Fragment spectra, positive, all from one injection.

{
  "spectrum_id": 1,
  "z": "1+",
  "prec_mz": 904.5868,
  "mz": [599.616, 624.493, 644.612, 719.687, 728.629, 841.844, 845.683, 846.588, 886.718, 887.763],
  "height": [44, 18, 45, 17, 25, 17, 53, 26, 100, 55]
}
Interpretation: Ion formula probably C47H87NO13P+. A better scan would help confirm this. It comes off at 50.1 min.

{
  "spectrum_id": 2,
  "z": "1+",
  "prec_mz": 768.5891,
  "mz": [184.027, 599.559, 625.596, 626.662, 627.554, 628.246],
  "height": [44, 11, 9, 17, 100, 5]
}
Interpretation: Ion formula probably C44H83NO7P+. It comes off at 52.4 min.

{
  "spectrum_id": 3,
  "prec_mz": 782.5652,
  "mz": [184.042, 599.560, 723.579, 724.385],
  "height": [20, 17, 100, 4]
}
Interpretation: Ion formula C42H82NNaO8P+; adduct and structure open. A better scan would help confirm this. It comes off at 54.6 min.

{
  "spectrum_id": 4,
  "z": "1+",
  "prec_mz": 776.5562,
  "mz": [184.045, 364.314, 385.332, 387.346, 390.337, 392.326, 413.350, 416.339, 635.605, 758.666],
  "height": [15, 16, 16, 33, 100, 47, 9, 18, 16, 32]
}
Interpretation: Ion formula C45H79NO7P+; adduct and structure open. Likely class: Glycerophospholipids. A better scan would help confirm this. It comes off at 56.2 min.
Assigned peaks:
385.332: C23H45O4+
387.346: C23H47O4+
390.337: C25H44NO2+

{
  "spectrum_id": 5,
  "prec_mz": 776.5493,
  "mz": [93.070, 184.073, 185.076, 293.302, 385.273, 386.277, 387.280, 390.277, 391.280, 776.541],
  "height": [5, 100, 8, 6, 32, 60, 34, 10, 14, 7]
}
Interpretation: Low-mass fragments fit 93.070 C7H9+. It comes off at 53.6 min.

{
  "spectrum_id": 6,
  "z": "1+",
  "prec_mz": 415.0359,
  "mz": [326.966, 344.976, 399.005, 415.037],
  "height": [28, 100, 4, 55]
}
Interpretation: Reads as inorganic or metal-containing ion. It comes off at 53.8 min.

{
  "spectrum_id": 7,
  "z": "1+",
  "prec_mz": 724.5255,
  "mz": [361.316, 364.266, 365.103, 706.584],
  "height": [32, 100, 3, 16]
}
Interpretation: Ion formula probably C41H75NO7P+. A better scan would help confirm this. It comes off at 53.9 min.

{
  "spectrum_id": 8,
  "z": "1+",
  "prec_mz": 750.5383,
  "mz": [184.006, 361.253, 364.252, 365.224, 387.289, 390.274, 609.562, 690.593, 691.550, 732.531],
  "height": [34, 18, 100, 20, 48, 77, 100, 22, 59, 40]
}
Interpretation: Ion formula probably C43H77NO7P+. A better scan would help confirm this. It comes off at 54.2 min.
Assigned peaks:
361.253: C26H33O+
365.224: C21H34O3P+
387.289: C25H39O3+
609.562: C42H73O2+
732.531: C43H75NO6P+ loss of H2O

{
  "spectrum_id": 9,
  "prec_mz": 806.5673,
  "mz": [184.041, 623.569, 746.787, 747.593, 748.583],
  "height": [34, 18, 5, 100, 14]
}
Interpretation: Ion formula probably C46H81NO8P+. A better scan would help confirm this. Some main peaks are unassigned, so the spectrum may be mixed. It comes off at 53.3 min.

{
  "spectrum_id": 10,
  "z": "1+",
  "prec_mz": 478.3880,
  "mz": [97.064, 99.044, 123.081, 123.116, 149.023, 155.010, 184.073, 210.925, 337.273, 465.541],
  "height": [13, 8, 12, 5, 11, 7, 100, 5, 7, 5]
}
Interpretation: Low-mass fragments fit 123.081 C8H11O+, 99.044 C5H7O2+. It comes off at 48.5 min.

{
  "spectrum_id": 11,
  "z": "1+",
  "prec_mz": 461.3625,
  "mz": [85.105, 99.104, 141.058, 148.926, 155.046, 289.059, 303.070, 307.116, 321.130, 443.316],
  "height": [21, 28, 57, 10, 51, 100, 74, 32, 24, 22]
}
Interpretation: Ion formula probably C29H49O4+. A better scan would help confirm this. Some main peaks are unassigned, so the spectrum may be mixed. It comes off at 49.7 min.

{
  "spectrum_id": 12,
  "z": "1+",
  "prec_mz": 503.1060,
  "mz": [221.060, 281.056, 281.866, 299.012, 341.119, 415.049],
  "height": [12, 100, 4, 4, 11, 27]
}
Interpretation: Reads as siloxane background ion. A better scan would help confirm this. It comes off at 52.3 min.

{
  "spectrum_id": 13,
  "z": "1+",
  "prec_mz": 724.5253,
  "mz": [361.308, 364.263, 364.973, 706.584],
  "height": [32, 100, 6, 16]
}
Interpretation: Ion formula C41H75NO7P+; adduct and structure open. Likely class: Glycerophospholipids. A better scan would help confirm this. It comes off at 54.9 min.
Assigned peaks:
364.263: C25H34NO+

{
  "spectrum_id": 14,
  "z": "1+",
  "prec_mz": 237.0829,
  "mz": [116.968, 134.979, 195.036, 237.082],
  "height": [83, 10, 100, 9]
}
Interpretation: Probably not a sample metabolite as such: calcium adduct ion, CaC8H21O3S+. It comes off at 49.8 min.

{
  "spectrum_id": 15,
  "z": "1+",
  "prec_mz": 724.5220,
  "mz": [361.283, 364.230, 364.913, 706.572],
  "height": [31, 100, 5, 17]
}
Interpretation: Ion formula C41H75NO7P+; adduct and structure open. Likely class: Glycerophospholipids. A better scan would help confirm this. It comes off at 56.0 min.

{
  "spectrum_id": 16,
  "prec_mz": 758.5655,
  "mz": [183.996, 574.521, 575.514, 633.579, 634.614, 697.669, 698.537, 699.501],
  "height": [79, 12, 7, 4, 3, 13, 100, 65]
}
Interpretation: Ion formula probably C42H81NO8P+. A better scan would help confirm this. It comes off at 54.6 min.

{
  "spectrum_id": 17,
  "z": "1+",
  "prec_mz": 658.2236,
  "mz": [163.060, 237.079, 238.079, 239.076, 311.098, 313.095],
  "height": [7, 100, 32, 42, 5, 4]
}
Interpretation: Ranked ion formulas (unconfirmed): C31H36N3O13+ (score 0.10, explains 97%). It comes off at 51.3 min.

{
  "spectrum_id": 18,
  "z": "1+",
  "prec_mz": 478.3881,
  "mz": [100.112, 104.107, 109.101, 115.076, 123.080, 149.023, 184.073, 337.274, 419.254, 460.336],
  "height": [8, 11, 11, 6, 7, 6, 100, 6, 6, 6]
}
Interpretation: Low-mass fragments fit 115.076 C6H11O2+, 109.101 C8H13+, 104.107 C5H14NO+, 100.112 C6H14N+. It comes off at 49.9 min.

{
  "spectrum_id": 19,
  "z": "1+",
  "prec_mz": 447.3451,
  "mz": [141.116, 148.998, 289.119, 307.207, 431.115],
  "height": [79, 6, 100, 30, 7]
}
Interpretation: Ion formula probably C28H47O4+. A better scan would help confirm this. Some main peaks are unassigned, so the spectrum may be mixed. It comes off at 51.1 min.

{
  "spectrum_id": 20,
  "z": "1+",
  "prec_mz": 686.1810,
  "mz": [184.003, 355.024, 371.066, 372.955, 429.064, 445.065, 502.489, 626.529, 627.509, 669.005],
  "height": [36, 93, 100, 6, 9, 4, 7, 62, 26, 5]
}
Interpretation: Reads as siloxane background ion. A better scan would help confirm this. It comes off at 49.1 min.

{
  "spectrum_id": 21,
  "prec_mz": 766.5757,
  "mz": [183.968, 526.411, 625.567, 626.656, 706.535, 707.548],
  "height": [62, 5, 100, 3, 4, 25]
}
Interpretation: Ion formula probably C44H81NO7P+. It comes off at 54.5 min.
Assigned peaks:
625.567: C39H78O3P+

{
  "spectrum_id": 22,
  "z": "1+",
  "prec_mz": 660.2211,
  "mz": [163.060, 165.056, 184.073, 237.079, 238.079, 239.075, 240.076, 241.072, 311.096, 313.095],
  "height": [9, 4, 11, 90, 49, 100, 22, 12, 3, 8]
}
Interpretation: Ranked ion formulas (unconfirmed): C31H38N3O11S+ (score 0.11, explains 98%). It comes off at 51.4 min.

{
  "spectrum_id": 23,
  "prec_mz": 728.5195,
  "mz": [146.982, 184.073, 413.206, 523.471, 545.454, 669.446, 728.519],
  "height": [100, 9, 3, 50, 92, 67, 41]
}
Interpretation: Ion C38H76NNaO8P+, likely [M+Na]+ of C38H76NO8P; structure open. Likely class: Glycerophospholipids. It comes off at 50.3 min.
Assigned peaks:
146.982: C2H5NaO4P+
545.454: C33H62NaO4+
669.446: C35H67NaO8P+ loss of C3H9N
728.519: C38H76NNaO8P+ (precursor)

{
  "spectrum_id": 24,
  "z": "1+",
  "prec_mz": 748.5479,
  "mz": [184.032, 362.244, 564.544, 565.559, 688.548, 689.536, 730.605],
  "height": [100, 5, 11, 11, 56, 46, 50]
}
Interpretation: Ion formula probably C40H79NO9P+. A better scan would help confirm this. It comes off at 51.0 min.

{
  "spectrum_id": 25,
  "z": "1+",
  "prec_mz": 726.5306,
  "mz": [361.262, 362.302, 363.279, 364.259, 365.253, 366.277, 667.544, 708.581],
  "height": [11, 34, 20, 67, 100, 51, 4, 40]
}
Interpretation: Ion formula probably C41H75NO7P+. What was isolated is the M+2 isotope of that ion. It comes off at 54.0 min.

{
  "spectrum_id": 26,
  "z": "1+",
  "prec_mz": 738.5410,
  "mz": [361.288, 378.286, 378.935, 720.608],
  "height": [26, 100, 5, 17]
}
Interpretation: Ion formula C42H77NO7P+; adduct and structure open. A better scan would help confirm this. It comes off at 55.9 min.

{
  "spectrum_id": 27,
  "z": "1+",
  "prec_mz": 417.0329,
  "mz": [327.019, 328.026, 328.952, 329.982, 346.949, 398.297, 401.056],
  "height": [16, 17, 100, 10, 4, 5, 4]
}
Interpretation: Ion formula probably C23H14O4PS+. A better scan would help confirm this. Some main peaks are unassigned, so the spectrum may be mixed. It comes off at 53.9 min.

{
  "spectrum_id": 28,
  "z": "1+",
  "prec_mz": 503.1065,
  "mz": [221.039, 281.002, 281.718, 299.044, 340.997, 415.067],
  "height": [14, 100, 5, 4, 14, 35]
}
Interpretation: Reads as siloxane background ion. A better scan would help confirm this. It comes off at 53.7 min.

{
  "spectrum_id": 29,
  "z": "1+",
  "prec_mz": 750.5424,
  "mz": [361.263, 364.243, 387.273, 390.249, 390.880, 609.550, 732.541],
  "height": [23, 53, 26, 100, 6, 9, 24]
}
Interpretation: Ion formula probably C43H77NO7P+. A better scan would help confirm this. It comes off at 55.3 min.

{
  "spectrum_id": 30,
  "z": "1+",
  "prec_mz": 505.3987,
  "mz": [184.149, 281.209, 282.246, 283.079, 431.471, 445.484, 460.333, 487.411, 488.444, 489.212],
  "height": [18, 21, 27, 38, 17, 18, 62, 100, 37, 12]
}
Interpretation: Ion formula probably C30H53N2O4+. A better scan would help confirm this. It comes off at 49.9 min.

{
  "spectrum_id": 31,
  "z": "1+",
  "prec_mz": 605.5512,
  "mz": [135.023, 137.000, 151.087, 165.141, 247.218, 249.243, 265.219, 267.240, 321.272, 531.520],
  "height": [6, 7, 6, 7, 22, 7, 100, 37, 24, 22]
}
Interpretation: Ion formula C39H73O4+; adduct and structure open. A better scan would help confirm this. It comes off at 51.5 min.

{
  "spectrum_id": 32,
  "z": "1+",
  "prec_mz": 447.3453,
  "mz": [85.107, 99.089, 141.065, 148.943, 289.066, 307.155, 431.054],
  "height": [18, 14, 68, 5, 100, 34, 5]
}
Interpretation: Ion formula probably C28H47O4+. A better scan would help confirm this. Some main peaks are unassigned, so the spectrum may be mixed. It comes off at 50.0 min.

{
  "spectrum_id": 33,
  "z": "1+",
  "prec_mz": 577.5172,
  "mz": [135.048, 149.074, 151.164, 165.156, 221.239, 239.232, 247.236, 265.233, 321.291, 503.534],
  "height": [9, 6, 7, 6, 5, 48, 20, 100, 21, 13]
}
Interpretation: Ion formula C37H69O4+; adduct and structure open. A better scan would help confirm this. It comes off at 55.1 min.

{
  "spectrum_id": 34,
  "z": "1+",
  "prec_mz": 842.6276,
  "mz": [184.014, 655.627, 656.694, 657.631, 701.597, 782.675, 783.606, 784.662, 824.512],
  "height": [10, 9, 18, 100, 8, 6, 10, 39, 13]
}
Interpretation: Tentatively the lipid PS 41:1 (C47H90NO10P, [M+H-H2O]+). A better scan would help confirm this. It comes off at 51.7 min.
Assigned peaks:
657.631: C41H86O3P+
701.597: C45H82O3P+

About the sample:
Species: Mus musculus
MS platform: LTQ Orbitrap Velos Pro
Method: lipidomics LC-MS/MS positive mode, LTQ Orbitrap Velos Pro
Material: lung
Time: 7 days
Study: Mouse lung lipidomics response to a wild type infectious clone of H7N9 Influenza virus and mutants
